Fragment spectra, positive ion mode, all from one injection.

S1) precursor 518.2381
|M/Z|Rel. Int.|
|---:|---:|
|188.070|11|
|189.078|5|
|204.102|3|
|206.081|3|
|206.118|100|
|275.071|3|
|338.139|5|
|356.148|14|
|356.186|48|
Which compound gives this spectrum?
Mass differences fit C6H10O5 to 356.186. Formula candidates: C27H36NO9+ (100% of fragment height). Assuming C27H36NO9+: peaks explained: 356.186 C21H26NO4+, 338.139 C20H20NO4+, 206.118 C12H16NO2+, 188.070 C11H10NO2+. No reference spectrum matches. Collision energy 27.5.

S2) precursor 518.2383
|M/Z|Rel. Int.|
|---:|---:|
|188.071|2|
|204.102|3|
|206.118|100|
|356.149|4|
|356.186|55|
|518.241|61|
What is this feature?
Ion formula probably C27H36NO9+. Estimated probability 0.86. Collision energy 27.5.
Fragment ions: 206.118 C12H16NO2+; 356.149 C20H22NO5+ loss of C7H14O4; 356.186 C21H26NO4+ loss of C6H10O5; 518.241 C27H36NO9+ precursor

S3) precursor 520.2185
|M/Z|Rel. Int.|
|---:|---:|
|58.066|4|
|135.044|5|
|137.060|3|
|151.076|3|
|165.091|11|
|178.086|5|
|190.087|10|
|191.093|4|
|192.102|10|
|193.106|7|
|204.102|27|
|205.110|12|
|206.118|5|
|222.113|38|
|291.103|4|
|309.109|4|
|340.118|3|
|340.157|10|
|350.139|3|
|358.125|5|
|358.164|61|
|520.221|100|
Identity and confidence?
Ion formula probably C26H34NO10+. Estimated probability 0.58. Collision energy 27.5.
Fragment ions: 58.066 C3H8N+; 135.044 C8H7O2+; 137.060 C8H9O2+; 151.076 C9H11O2+; 165.091 C10H13O2+; 178.086 C10H12NO2+; 190.087 C11H12NO2+; 192.102 C11H14NO2+; 204.102 C12H14NO2+; 205.110 C12H15NO2+•; 206.118 C12H16NO2+; 222.113 C12H16NO3+; 340.118 C19H18NO5+ loss of C7H16O5; 358.164 C20H24NO5+ loss of C6H10O5; 520.221 C26H34NO10+ precursor

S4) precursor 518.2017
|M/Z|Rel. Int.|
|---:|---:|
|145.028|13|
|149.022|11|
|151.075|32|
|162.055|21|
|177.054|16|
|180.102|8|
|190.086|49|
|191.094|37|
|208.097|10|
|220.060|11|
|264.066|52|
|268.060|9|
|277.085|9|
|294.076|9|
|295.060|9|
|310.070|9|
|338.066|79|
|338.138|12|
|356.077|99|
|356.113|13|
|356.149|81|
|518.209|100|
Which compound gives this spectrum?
Mass differences fit C6H10O5 to 356.149, C6H12O6 to 338.138. No formula scored well. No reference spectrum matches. Collision energy 27.5.

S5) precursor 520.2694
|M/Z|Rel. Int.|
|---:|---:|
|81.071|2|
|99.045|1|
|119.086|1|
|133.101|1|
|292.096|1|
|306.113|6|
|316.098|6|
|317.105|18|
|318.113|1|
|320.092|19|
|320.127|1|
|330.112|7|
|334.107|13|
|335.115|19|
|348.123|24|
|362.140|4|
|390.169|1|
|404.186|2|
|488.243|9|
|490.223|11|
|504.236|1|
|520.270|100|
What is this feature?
Mass differences fit CH4O to 488.243. Formula candidates: C31H38NO6+ (98% of fragment height). Assuming C31H38NO6+: peaks explained: 490.223 C29H32NO6+, 488.243 C30H34NO5+, 404.186 C25H26NO4+, 390.169 C24H24NO4+, 362.140 C22H20NO4+, 348.123 C21H18NO4+, 334.107 C20H16NO4+, 330.112 C21H16NO3+, 320.092 C19H14NO4+, 316.098 C20H14NO3+, 306.113 C19H16NO3+, 133.101 C10H13+, 81.071 C6H9+. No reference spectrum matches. Collision energy 27.5.

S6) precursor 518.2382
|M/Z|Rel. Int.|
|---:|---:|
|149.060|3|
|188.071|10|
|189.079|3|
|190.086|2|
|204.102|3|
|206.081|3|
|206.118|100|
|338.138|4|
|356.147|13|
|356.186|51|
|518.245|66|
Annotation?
Mass differences fit C6H10O5 to 356.186. Formula candidates: C27H36NO9+ (97% of fragment height). Assuming C27H36NO9+: main product ions: 356.186 C21H26NO4+, 206.118 C12H16NO2+, 188.071 C11H10NO2+. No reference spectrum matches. Collision energy 27.5.

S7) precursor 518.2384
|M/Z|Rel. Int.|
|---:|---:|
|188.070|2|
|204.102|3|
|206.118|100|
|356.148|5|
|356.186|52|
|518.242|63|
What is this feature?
Ion formula probably C27H36NO9+. Estimated probability 0.86. Collision energy 27.5.
Fragment ions: 206.118 C12H16NO2+; 356.148 C20H22NO5+ loss of C7H14O4; 356.186 C21H26NO4+ loss of C6H10O5; 518.242 C27H36NO9+ precursor

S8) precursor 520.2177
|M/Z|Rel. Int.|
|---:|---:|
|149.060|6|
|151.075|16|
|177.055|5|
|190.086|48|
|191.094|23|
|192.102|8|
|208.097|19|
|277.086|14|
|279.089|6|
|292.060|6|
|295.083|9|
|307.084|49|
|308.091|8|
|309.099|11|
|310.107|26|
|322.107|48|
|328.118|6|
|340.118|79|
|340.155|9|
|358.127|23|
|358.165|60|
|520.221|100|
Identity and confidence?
Mass differences fit C6H10O5 to 358.165, C6H12O6 to 340.155. No formula scored well. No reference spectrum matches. Collision energy 27.5.

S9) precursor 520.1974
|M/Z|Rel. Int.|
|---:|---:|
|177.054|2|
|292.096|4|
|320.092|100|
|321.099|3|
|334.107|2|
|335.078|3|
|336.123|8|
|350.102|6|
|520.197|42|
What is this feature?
No formula scored well. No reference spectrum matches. Collision energy 27.5.

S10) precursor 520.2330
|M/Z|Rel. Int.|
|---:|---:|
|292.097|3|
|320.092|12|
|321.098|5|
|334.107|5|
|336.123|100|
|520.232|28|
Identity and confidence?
Formula candidates: C30H34NO7+ (100% of fragment height). If right, neutral C30H33NO7, [M+H]+. Assuming C30H34NO7+: fragment formulas: 336.123 C20H18NO4+, 334.107 C20H16NO4+, 321.098 C16H17O7+, 320.092 C19H14NO4+. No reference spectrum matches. Collision energy 27.5.

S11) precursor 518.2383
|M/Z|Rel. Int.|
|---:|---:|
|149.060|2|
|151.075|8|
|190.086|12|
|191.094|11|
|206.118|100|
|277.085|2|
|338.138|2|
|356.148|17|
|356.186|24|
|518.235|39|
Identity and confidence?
Ion formula probably C27H36NO9+. Estimated probability 0.86. Collision energy 27.5.
Fragment ions: 151.075 C9H11O2+; 190.086 C11H12NO2+; 191.094 C11H13NO2+•; 206.118 C12H16NO2+; 356.148 C17H24O8+•; 356.186 C21H26NO4+ loss of C6H10O5; 518.235 C27H36NO9+ precursor

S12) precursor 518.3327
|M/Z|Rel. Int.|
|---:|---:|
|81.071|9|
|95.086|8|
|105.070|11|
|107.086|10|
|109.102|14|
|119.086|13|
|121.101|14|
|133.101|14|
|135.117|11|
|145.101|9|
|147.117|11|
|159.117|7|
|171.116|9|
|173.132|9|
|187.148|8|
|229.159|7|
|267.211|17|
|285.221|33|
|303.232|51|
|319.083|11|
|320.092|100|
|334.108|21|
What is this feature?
Small ions: 173.132 C13H17+, 171.116 C13H15+, 159.117 C12H15+, 147.117 C11H15+, 145.101 C11H13+, 135.117 C10H15+, 133.101 C10H13+, 121.101 C9H13+, 119.086 C9H11+, 109.102 C8H13+, 107.086 C8H11+, 105.070 C8H9+, 95.086 C7H11+. No formula scored well. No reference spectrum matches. Collision energy 27.5.

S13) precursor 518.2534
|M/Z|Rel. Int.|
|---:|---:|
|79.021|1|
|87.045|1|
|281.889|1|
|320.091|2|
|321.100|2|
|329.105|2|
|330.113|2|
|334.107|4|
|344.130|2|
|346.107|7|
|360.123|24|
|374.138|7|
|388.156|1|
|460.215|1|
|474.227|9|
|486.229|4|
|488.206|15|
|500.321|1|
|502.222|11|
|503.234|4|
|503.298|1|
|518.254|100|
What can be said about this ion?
Mass differences fit CH4O to 486.229. Formula candidates: C31H36NO6+ (81% of fragment height). Assuming C31H36NO6+: fragment formulas: 502.222 C30H32NO6+, 488.206 C29H30NO6+, 486.229 C30H32NO5+, 474.227 C29H32NO5+, 374.138 C23H20NO4+, 360.123 C22H18NO4+, 346.107 C21H16NO4+, 344.130 C22H18NO3+, 334.107 C20H16NO4+, 330.113 C21H16NO3+, 320.091 C19H14NO4+. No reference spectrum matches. Collision energy 27.5.

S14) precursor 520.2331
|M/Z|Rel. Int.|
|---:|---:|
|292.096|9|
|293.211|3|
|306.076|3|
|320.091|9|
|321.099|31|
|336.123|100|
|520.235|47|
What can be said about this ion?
Formula candidates: C30H34NO7+ (100% of fragment height). If right, neutral C30H33NO7, [M+H]+. Assuming C30H34NO7+: fragment formulas: 336.123 C20H18NO4+, 320.091 C19H14NO4+, 292.096 C18H14NO3+. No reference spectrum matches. Collision energy 27.5.

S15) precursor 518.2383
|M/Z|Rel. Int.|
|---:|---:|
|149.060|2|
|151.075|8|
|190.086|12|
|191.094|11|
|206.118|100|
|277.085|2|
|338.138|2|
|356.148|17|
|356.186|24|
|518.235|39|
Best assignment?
Ion formula probably C27H36NO9+. Estimated probability 0.86. Collision energy 27.5.
Fragment ions: 151.075 C9H11O2+; 190.086 C11H12NO2+; 191.094 C11H13NO2+•; 206.118 C12H16NO2+; 356.148 C17H24O8+•; 356.186 C21H26NO4+ loss of C6H10O5; 518.235 C27H36NO9+ precursor

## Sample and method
Study organism: Coptis chinensis
Instrument: Q Exactive
Project: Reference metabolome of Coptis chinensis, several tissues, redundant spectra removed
